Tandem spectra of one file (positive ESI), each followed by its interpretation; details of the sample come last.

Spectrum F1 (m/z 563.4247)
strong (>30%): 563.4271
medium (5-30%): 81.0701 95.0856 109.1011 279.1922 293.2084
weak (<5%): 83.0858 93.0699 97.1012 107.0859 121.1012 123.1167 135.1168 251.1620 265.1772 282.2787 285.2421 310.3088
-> By mass alone: 109.1011 C8H13+, 107.0859 C8H11+, 97.1012 C7H13+, 95.0856 C7H11+, 93.0699 C7H9+, 83.0858 C6H11+, 81.0701 C6H9+. Eluted at 8.8 min.

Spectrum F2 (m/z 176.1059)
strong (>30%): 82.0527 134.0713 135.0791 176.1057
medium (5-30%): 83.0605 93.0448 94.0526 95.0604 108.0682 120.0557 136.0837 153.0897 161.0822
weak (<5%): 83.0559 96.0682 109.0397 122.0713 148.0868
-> Unknown. Eluted at 8.6 min.

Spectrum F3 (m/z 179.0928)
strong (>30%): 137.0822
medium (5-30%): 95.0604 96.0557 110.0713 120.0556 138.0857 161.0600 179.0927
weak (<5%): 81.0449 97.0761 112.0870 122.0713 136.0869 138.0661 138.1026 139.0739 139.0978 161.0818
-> C8H11N4O+; most likely C8H10N4O as [M+H]+. No structure assigned. Estimated probability 0.83. Eluted at 8.6 min.
Annotated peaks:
  95.0604: C5H7N2+ loss of C3H4N2O
  96.0557: C4H6N3+ loss of C4H5NO
  110.0713: C5H8N3+ loss of C3H3NO
  120.0556: C6H6N3+ loss of C2H5NO
  136.0869: C7H10N3+ loss of HNCO
  137.0822: C6H9N4+ loss of C2H2O
  179.0927: C8H11N4O+ precursor

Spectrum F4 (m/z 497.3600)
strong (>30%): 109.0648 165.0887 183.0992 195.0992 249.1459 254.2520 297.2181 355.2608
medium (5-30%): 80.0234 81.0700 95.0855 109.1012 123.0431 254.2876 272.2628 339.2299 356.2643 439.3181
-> C30H50NaO4+; most likely C30H50O4 as [M+Na]+. No structure assigned. Likely class: Prenol lipids. Estimated probability 0.90. Eluted at 8.4 min.
Annotated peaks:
  81.0700: C6H9+
  95.0855: C7H11+
  109.0648: C7H9O+
  109.1012: C8H13+
  123.0431: C7H7O2+
  165.0887: C8H14NaO2+
  183.0992: C8H16NaO3+
  195.0992: C9H16NaO3+
  249.1459: C13H22NaO3+
  297.2181: C19H30NaO+
  339.2299: C21H32NaO2+
  355.2608: C22H36NaO2+
  439.3181: C27H44NaO3+ loss of C3H6O

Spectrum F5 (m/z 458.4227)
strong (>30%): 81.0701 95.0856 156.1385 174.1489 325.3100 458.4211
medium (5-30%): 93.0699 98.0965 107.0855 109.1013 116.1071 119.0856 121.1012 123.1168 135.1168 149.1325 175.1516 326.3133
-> Tentative composition C27H56NO4+. Estimated probability 0.70. Eluted at 8.2 min.
Annotated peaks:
  81.0701: C6H9+
  93.0699: C7H9+
  95.0856: C7H11+
  98.0965: C6H12N+
  107.0855: C8H11+
  109.1013: C8H13+
  116.1071: C6H14NO+
  119.0856: C9H11+
  156.1385: C9H18NO+
  174.1489: C9H20NO2+
  325.3100: C21H41O2+
  458.4211: C27H56NO4+ precursor

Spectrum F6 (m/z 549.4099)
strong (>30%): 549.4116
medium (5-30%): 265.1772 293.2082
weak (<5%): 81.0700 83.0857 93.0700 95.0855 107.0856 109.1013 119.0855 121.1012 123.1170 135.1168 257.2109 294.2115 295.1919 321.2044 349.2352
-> By mass alone: 119.0855 C9H11+, 109.1013 C8H13+, 107.0856 C8H11+, 95.0855 C7H11+, 93.0700 C7H9+, 83.0857 C6H11+, 81.0700 C6H9+. Eluted at 8.6 min.

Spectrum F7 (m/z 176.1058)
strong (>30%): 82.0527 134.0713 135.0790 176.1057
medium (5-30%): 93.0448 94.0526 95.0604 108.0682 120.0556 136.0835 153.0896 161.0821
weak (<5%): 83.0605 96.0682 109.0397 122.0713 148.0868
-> Tentative composition C11H14NO+. This spectrum alone may not be enough to confirm it. Eluted at 8.7 min.

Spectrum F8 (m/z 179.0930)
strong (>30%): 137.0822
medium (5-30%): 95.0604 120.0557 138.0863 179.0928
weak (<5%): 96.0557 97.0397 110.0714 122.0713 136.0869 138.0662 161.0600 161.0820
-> C8H11N4O+; most likely C8H10N4O as [M+H]+. No structure assigned. Estimated probability 0.82. Eluted at 8.5 min.
Annotated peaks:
  95.0604: C5H7N2+ loss of C3H4N2O
  96.0557: C4H6N3+ loss of C4H5NO
  110.0714: C5H8N3+ loss of C3H3NO
  120.0557: C6H6N3+ loss of C2H5NO
  137.0822: C6H9N4+ loss of C2H2O
  179.0928: C8H11N4O+ precursor

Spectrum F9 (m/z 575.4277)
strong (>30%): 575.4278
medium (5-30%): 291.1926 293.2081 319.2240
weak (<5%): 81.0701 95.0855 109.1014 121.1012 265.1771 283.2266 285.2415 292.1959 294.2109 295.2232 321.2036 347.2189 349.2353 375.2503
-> Tentative composition C33H60NaO6+. Eluted at 8.7 min.
Annotated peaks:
  81.0701: C6H9+
  95.0855: C7H11+
  109.1014: C8H13+
  265.1771: C14H26NaO3+
  283.2266: C17H31O3+
  285.2415: C17H33O3+
  291.1926: C16H28NaO3+
  293.2081: C16H30NaO3+
  295.2232: C16H32NaO3+
  319.2240: C18H32NaO3+
  321.2036: C17H30NaO4+
  347.2189: C19H32NaO4+
  349.2353: C19H34NaO4+
  375.2503: C21H36NaO4+
  575.4278: C33H60NaO6+ precursor

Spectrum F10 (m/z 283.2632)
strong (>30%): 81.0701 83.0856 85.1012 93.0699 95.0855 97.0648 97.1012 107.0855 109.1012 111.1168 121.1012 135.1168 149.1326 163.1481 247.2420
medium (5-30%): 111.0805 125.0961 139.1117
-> C18H35O2+; most likely C18H34O2 as [M+H]+. No structure assigned. Likely class: Fatty Acyls. Estimated probability 0.87. Eluted at 8.4 min.
Annotated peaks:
  81.0701: C6H9+
  83.0856: C6H11+
  85.1012: C6H13+
  93.0699: C7H9+
  95.0855: C7H11+
  97.0648: C6H9O+
  97.1012: C7H13+
  107.0855: C8H11+
  109.1012: C8H13+
  111.0805: C7H11O+
  111.1168: C8H15+
  125.0961: C8H13O+
  139.1117: C9H15O+
  247.2420: C18H31+ loss of 2 H2O

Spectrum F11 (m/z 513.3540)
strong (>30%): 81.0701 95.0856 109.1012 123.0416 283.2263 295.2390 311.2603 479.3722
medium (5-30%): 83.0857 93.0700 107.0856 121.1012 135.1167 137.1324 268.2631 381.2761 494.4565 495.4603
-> C30H50NaO5+; most likely C30H50O5 as [M+Na]+. No structure assigned. Estimated probability 0.73. Eluted at 8.4 min.
Annotated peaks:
  81.0701: C6H9+
  83.0857: C6H11+
  93.0700: C7H9+
  95.0856: C7H11+
  107.0856: C8H11+
  109.1012: C8H13+
  123.0416: C5H8NaO2+
  137.1324: C10H17+
  283.2263: C17H31O3+
  381.2761: C24H38NaO2+

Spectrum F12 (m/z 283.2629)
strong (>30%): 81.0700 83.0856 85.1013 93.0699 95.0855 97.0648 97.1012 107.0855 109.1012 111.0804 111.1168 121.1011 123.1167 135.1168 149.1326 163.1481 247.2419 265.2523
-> C18H35O2+; most likely C18H34O2 as [M+H]+. No structure assigned. Estimated probability 0.87. Eluted at 8.6 min.
Annotated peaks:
  81.0700: C6H9+
  83.0856: C6H11+
  85.1013: C6H13+
  93.0699: C7H9+
  95.0855: C7H11+
  97.0648: C6H9O+
  97.1012: C7H13+
  107.0855: C8H11+
  109.1012: C8H13+
  111.0804: C7H11O+
  111.1168: C8H15+
  247.2419: C18H31+ loss of 2 H2O
  265.2523: C18H33O+ loss of H2O

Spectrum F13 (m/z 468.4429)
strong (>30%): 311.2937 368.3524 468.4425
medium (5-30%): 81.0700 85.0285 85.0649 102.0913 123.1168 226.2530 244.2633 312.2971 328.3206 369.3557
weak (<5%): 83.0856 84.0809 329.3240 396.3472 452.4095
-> [M+H]+ of C29H57NO3; a weak lead is CCCCCCCCCCCCCCCCCC(=O)OCCN1C(C)(C)CC(O)CC1(C)C or something close to it. Likely class: Fatty Acyls. Estimated probability 0.60. Eluted at 8.2 min.
Candidates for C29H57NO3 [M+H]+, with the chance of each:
  CCCCCCCCCCCCCCCCCC(=O)OCCN1C(C)(C)CC(O)CC1(C)C 0.60
  none of these 0.40
Annotated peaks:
  81.0700: C6H9+
  83.0856: C6H11+
  84.0809: C5H10N+
  85.0285: C4H5O2+
  85.0649: C5H9O+
  102.0913: C5H12NO+
  226.2530: C15H32N+
  244.2633: C15H34NO+
  311.2937: C20H39O2+
  328.3206: C20H42NO2+
  368.3524: C23H46NO2+
  396.3472: C24H46NO3+ loss of C5H12
  452.4095: C28H54NO3+ loss of CH4
  468.4425: C29H58NO3+ precursor

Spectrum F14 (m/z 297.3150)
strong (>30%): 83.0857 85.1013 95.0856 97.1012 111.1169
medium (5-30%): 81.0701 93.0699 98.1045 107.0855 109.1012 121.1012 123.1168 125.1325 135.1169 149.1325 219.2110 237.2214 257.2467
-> Tentative composition C20H41O+. Estimated probability 0.78. Eluted at 8.8 min.
Annotated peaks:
  81.0701: C6H9+
  83.0857: C6H11+
  85.1013: C6H13+
  95.0856: C7H11+
  97.1012: C7H13+
  109.1012: C8H13+
  111.1169: C8H15+
  125.1325: C9H17+

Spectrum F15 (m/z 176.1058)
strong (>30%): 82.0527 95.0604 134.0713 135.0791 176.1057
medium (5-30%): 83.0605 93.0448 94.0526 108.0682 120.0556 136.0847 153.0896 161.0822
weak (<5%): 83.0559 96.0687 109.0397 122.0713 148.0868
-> Tentative composition C11H14NO+. This spectrum alone may not be enough to confirm it. Eluted at 8.4 min.

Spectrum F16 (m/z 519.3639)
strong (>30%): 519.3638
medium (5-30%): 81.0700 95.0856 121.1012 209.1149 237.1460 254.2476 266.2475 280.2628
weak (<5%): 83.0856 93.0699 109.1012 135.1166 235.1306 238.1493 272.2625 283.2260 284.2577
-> By mass alone: 109.1012 C8H13+, 95.0856 C7H11+, 93.0699 C7H9+, 83.0856 C6H11+, 81.0700 C6H9+. Eluted at 8.4 min.

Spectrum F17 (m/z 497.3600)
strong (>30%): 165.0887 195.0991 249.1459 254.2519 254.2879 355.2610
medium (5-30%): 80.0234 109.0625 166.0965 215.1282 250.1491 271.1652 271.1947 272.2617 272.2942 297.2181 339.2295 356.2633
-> C30H50NaO4+; most likely C30H50O4 as [M+Na]+. No structure assigned. Estimated probability 0.89. Eluted at 8.5 min.
Annotated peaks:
  109.0625: C5H10NaO+
  165.0887: C8H14NaO2+
  195.0991: C9H16NaO3+
  215.1282: C11H19O4+
  249.1459: C13H22NaO3+
  297.2181: C19H30NaO+
  339.2295: C21H32NaO2+
  355.2610: C22H36NaO2+

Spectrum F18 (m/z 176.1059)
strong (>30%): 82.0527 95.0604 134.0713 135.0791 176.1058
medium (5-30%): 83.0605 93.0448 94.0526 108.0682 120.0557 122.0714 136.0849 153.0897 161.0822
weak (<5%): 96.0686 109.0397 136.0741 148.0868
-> Tentative composition C11H14NO+. This spectrum alone may not be enough to confirm it. Eluted at 8.3 min.

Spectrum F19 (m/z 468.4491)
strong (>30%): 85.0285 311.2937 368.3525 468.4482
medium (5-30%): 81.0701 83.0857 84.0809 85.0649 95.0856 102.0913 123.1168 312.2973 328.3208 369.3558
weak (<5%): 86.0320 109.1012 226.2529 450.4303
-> By mass alone: 95.0856 C7H11+, 85.0285 C4H5O2+, 84.0809 C5H10N+, 83.0857 C6H11+, 81.0701 C6H9+. Eluted at 8.4 min.

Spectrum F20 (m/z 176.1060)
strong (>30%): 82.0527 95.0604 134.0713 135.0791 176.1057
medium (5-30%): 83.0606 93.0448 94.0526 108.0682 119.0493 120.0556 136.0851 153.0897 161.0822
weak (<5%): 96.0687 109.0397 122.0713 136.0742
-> Tentative composition C11H14NO+. This spectrum alone may not be enough to confirm it. Eluted at 8.2 min.

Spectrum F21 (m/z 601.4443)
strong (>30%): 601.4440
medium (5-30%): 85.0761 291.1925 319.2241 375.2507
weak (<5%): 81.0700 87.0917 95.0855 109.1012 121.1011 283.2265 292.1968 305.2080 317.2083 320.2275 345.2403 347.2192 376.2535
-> Tentative composition C35H62NaO6+. Eluted at 8.7 min.
Annotated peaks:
  81.0700: C6H9+
  95.0855: C7H11+
  109.1012: C8H13+
  283.2265: C17H31O3+
  291.1925: C16H28NaO3+
  305.2080: C17H30NaO3+
  317.2083: C18H30NaO3+
  319.2241: C18H32NaO3+
  345.2403: C20H34NaO3+
  347.2192: C19H32NaO4+
  375.2507: C21H36NaO4+
  601.4440: C35H62NaO6+ precursor

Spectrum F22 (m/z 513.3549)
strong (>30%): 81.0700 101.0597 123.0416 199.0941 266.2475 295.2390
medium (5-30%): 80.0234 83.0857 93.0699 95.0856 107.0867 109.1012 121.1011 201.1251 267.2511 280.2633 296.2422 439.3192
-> C30H50NaO5+; most likely C30H50O5 as [M+Na]+. No structure assigned. Estimated probability 0.74. Eluted at 8.3 min.
Annotated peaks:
  81.0700: C6H9+
  83.0857: C6H11+
  93.0699: C7H9+
  95.0856: C7H11+
  101.0597: C5H9O2+
  109.1012: C8H13+
  123.0416: C5H8NaO2+
  199.0941: C8H16NaO4+
  201.1251: C12H18NaO+

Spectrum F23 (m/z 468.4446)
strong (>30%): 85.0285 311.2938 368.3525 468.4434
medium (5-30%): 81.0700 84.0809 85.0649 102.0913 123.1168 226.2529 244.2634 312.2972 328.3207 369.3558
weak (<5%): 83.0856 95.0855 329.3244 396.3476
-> Tentative composition C29H58NO3+. Estimated probability 0.78. Eluted at 8.3 min.
Candidates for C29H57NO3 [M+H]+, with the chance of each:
  CCCCCCCCCCCCCCCCCC(=O)OCCN1C(C)(C)CC(O)CC1(C)C 0.30
  none of these 0.70
Annotated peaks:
  81.0700: C6H9+
  83.0856: C6H11+
  84.0809: C5H10N+
  85.0285: C4H5O2+
  85.0649: C5H9O+
  95.0855: C7H11+
  102.0913: C5H12NO+
  226.2529: C15H32N+
  244.2634: C15H34NO+
  311.2938: C20H39O2+
  328.3207: C20H42NO2+
  368.3525: C23H46NO2+
  396.3476: C24H46NO3+ loss of C5H12
  468.4434: C29H58NO3+ precursor

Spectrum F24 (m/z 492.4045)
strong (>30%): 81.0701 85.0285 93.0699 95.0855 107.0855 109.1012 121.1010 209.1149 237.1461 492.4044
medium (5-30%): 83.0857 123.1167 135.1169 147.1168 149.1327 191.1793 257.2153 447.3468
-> C30H54NO4+; most likely C30H50O4 as [M+NH4]+. No structure assigned. Estimated probability 0.78. Eluted at 8.3 min.
Candidates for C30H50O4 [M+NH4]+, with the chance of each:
  eichlerianic acid, C=C(C)C1CCC2(C)C(CCC3C(C4(C)CCC(C(C)(C)O)O4)CCC32C)C1(C)CCC(=O)O 0.34
  CC(C)=CCCC(C)=CCCC(C)=CCCC=C(C)CC=CC1(C)CCC(C(C)(C)OO)OO1 0.05
  C=C(C)C(=O)CCC(C)(O)C1CCC2(C)C1C(O)CC1C3(C)CCC(O)C(C)(C)C3CCC12C 0.05
  none of these 0.56
Annotated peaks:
  81.0701: C6H9+
  83.0857: C6H11+
  85.0285: C4H5O2+
  93.0699: C7H9+
  95.0855: C7H11+
  107.0855: C8H11+
  109.1012: C8H13+
  147.1168: C11H15+
  191.1793: C14H23+
  257.2153: C18H27N+•
  447.3468: C28H47O4+ loss of C2H7N
  492.4044: C30H54NO4+ precursor

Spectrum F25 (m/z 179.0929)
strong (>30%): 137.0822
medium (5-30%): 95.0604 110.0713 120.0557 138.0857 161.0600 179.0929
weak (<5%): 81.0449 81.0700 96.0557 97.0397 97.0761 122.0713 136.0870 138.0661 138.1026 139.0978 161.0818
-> C8H11N4O+; most likely C8H10N4O as [M+H]+. No structure assigned. Estimated probability 0.83. Eluted at 8.7 min.
Annotated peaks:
  95.0604: C5H7N2+ loss of C3H4N2O
  96.0557: C4H6N3+ loss of C4H5NO
  110.0713: C5H8N3+ loss of C3H3NO
  120.0557: C6H6N3+ loss of C2H5NO
  137.0822: C6H9N4+ loss of C2H2O
  161.0818: C8H9N4+ loss of H2O
  179.0929: C8H11N4O+ precursor

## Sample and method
The study covers: Homo sapiens, Propionibacterium acnes
Instrument: Q Exactive
Preparation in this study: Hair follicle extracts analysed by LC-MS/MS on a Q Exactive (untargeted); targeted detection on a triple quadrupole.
Material: hair follicle extract
Dataset: hair follicles propimycin detection
